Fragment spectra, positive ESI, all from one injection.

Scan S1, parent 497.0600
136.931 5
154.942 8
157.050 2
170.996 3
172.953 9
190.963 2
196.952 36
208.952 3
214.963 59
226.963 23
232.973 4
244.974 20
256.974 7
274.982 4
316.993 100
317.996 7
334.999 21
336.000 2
Reads as inorganic or metal-containing ion. Estimated probability 0.80. RT = 18 s

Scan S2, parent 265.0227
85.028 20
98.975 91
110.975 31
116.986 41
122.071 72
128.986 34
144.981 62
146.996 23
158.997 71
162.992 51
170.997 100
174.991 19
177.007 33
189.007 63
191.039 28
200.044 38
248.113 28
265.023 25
Likely calcium adduct ion: CaC7H13O8+. A better scan would help confirm this. Estimated probability 0.95. RT = 20 s

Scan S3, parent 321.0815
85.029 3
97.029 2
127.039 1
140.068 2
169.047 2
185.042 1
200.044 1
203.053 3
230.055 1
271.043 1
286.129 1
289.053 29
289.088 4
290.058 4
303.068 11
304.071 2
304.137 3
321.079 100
C10H18NaO10+; most likely C10H18O10 as [M+Na]+. No structure assigned. Estimated probability 0.78. RT = 19 s.
Chance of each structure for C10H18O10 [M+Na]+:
  COC1(C(=O)O)OC(C(O)C(O)CO)C(O)C(O)C1O (in silico), p=0.10
  not listed, p=0.90
Peak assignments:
  321.079: precursor
  303.068: C10H16NaO9+ loss of H2O
  289.053: C9H14NaO9+ loss of CH4O
  203.053: C6H12NaO6+ loss of C4H6O4
  169.047: C6H10NaO4+ loss of C4H8O6
  127.039: C6H7O3+ loss of C4H11NaO7
  97.029: C5H5O2+
  85.029: C4H5O2+

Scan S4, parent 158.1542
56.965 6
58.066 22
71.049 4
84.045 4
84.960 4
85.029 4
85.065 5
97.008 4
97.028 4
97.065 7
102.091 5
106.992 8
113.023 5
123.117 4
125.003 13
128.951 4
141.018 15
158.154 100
C9H20NO+; most likely C9H19NO as [M+H]+. No structure assigned. RT = 23 s

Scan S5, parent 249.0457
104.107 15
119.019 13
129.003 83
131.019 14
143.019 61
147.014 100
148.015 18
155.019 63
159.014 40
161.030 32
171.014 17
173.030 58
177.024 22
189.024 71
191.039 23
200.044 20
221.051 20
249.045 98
Precursor loses CO to 221.051, C2H4O2 to 189.024. Ranked ion formulas (unconfirmed): C6H9N4O7+ (score 0.25, explains 71%). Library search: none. RT = 17 s

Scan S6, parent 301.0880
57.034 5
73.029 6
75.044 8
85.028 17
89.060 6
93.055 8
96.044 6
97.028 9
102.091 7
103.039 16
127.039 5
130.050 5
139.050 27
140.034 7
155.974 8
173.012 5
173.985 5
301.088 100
The ion is C11H18NaO8+. A better scan would help confirm this. RT = 22 s

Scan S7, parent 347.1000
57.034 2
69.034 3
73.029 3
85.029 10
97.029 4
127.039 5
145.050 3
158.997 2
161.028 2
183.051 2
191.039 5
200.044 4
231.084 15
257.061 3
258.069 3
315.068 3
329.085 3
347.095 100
Low-mass fragments fit 85.029 C4H5O2+, 73.029 C3H5O2+, 57.034 C3H5O+. Formula: undetermined. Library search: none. RT = 18 s

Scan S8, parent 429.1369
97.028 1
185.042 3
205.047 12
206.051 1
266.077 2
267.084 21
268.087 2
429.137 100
[M+Na]+ of C17H26O11; a weak lead is COc1cc(C(O)C(O)CO)cc(OC)c1OC1OC(CO)C(O)C(O)C1O or something close to it. Class: Organooxygen compounds. Estimated probability 0.69. RT = 22 s.
Chance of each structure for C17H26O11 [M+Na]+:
  COc1cc(C(O)C(O)CO)cc(OC)c1OC1OC(CO)C(O)C(O)C1O, p=0.69
  not listed, p=0.31
Peak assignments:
  429.137: precursor
  267.084: C11H16NaO6+ loss of C6H10O5
  205.047: C9H10NaO4+
  185.042: C6H10NaO5+

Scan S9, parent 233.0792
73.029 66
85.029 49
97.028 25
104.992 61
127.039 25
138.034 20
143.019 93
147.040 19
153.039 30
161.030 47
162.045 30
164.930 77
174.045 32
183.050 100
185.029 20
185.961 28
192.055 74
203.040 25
Low-mass fragments fit 85.029 C4H5O2+, 73.029 C3H5O2+. Formula: undetermined. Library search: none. RT = 15 s

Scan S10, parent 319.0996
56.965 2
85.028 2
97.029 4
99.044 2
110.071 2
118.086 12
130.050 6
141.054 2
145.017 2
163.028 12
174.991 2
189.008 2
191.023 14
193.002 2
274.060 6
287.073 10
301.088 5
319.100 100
Reads as metal adduct ion. Estimated probability 0.56. RT = 22 s

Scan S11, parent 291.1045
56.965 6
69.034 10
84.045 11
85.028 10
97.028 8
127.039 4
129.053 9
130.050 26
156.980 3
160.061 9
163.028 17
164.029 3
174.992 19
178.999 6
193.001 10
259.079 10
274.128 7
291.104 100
Precursor loses CH4O to 259.079, C6H10O5 to 129.053. Low-mass fragments fit 130.050 C5H8NO3+, 85.028 C4H5O2+, 84.045 C4H6NO+, 69.034 C4H5O+. Formula: undetermined. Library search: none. RT = 22 s

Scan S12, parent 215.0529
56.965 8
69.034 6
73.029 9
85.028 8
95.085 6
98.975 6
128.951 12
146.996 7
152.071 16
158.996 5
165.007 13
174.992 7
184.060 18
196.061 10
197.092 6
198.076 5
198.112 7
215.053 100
Low-mass fragments fit 85.028 C4H5O2+, 73.029 C3H5O2+. Formula: undetermined. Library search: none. RT = 20 s

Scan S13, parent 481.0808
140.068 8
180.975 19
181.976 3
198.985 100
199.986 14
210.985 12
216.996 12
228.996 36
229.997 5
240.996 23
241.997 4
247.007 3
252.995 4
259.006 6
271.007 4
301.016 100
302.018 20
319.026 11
Precursor loses C6H10O5 to 319.026, C6H12O6 to 301.016. Formula: undetermined. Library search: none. RT = 17 s

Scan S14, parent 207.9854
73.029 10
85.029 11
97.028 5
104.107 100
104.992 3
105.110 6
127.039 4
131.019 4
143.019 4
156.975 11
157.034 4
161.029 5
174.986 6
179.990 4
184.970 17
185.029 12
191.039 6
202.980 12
Reads as inorganic or metal-containing ion. A better scan would help confirm this. Estimated probability 0.78. RT = 15 s

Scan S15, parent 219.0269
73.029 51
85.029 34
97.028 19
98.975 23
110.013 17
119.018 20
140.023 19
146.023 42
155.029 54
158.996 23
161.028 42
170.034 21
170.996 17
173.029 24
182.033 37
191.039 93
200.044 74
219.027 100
Tentative composition C6H12KO6+. A better scan would help confirm this. Much of the strong signal is not assigned to this ion. RT = 17 s

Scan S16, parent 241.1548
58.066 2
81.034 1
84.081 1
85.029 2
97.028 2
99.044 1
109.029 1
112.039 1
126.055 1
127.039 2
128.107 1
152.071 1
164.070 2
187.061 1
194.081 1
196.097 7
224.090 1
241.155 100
Tentative composition C12H21N2O3+. Estimated probability 0.78. RT = 22 s.
Peak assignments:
  241.155: precursor
  196.097: C10H14NO3+ loss of C2H7N
  164.070: C9H10NO2+ loss of C3H11NO
  152.071: C8H10NO2+ loss of C4H11NO
  128.107: C7H14NO+ loss of C5H7NO2
  127.039: C6H7O3+ loss of C6H14N2
  126.055: C6H8NO2+ loss of C6H13NO
  112.039: C5H6NO2+ loss of C7H15NO
  109.029: C6H5O2+ loss of C6H16N2O
  99.044: C5H7O2+ loss of C7H14N2O
  97.028: C5H5O2+ loss of C7H16N2O
  85.029: C4H5O2+ loss of C8H16N2O
  84.081: C5H10N+ loss of C7H11NO3
  81.034: C5H5O+ loss of C7H16N2O2
  58.066: C3H8N+ loss of C9H13NO3

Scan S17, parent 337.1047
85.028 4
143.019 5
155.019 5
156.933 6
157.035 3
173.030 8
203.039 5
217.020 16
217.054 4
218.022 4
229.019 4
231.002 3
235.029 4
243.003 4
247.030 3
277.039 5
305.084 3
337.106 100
Tentative composition C18H18NaO5+. A better scan would help confirm this. RT = 16 s

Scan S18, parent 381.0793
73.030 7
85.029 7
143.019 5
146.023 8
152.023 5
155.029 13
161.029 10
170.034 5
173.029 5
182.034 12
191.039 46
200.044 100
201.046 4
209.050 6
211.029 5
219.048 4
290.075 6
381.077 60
Tentative composition C15H18NaO10+. A better scan would help confirm this. Estimated probability 0.78. RT = 17 s.
Peak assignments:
  381.077: precursor
  219.048: C6H12NaO7+ loss of C9H6O3
  200.044: C10H9NaO3+•
  182.034: C10H7NaO2+•
  173.029: C3H9O8+
  143.019: C2H7O7+
  85.029: C4H5O2+
  73.030: C3H5O2+

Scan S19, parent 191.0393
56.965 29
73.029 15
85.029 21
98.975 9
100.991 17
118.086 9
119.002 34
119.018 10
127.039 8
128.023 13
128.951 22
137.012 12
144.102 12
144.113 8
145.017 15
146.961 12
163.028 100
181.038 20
Low-mass fragments fit 85.029 C4H5O2+, 73.029 C3H5O2+. Formula: undetermined. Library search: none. RT = 21 s

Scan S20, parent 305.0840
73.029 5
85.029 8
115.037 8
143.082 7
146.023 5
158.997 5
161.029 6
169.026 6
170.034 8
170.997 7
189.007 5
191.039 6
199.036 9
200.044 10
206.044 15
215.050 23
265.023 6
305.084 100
Tentative composition C10H18NaO9+. A better scan would help confirm this. RT = 18 s

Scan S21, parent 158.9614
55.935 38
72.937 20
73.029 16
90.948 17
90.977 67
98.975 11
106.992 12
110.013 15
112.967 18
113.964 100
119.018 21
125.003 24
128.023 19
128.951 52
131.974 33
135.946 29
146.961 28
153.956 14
Reads as inorganic or metal-containing ion. Estimated probability 0.80. RT = 15 s

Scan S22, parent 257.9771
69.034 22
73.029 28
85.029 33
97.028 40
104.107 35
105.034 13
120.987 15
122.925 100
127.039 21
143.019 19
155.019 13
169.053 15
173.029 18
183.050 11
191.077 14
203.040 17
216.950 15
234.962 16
Reads as inorganic or metal-containing ion. A better scan would help confirm this. Estimated probability 0.78. RT = 15 s

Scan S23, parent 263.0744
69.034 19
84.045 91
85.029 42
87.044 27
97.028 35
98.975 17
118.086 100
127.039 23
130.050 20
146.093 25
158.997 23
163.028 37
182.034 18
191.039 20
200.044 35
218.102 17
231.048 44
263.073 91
Precursor loses CH4O to 231.048. Low-mass fragments fit 130.050 C5H8NO3+, 87.044 C4H7O2+, 85.029 C4H5O2+, 84.045 C4H6NO+. Formula: undetermined. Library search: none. RT = 21 s

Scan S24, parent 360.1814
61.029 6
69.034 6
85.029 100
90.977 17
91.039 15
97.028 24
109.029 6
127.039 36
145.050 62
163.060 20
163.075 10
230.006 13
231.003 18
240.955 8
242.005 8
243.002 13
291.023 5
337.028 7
[M+NH4]+ of C20H22O5; a weak lead is Di(propylene glycol) dibenzoate, CC(COCC(C)OC(=O)c1ccccc1)OC(=O)c1ccccc1 or something close to it. Class: Benzene and substituted derivatives. A better scan would help confirm this. Estimated probability 0.61. RT = 15 s.
Chance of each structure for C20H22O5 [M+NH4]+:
  Di(propylene glycol) dibenzoate, CC(COCC(C)OC(=O)c1ccccc1)OC(=O)c1ccccc1, p=0.29
  2-(2-benzoyloxypropoxy)propyl benzoate, CC(COC(=O)c1ccccc1)OCC(C)OC(=O)c1ccccc1, p=0.15
  2-(1-benzoyloxypropan-2-yloxy)propyl benzoate, CC(COC(=O)c1ccccc1)OC(C)COC(=O)c1ccccc1, p=0.08
  3-(3-benzoyloxypropoxy)propyl benzoate, O=C(OCCCOCCCOC(=O)c1ccccc1)c1ccccc1, p=0.04
  not listed, p=0.44
Peak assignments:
  163.075: C10H11O2+ loss of C10H15NO3
  163.060: C6H11O5+ loss of C14H15N
  145.050: C6H9O4+
  127.039: C6H7O3+
  109.029: C6H5O2+
  97.028: C5H5O2+
  91.039: C3H7O3+
  85.029: C4H5O2+
  69.034: C4H5O+
  61.029: C2H5O2+

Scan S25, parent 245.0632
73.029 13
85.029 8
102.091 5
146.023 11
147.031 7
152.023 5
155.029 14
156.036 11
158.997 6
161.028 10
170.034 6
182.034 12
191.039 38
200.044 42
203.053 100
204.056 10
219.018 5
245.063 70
Tentative composition C8H14NaO7+. A better scan would help confirm this. RT = 19 s

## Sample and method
Sample origin: Homo sapiens
Mass spectrometer: Q Exactive
Method: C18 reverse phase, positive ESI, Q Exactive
Extract: ethanol-water (9:1)
Time: day 3
Material: arm skin swab
Keywords: SEED, untargeted metabolomics, fecal
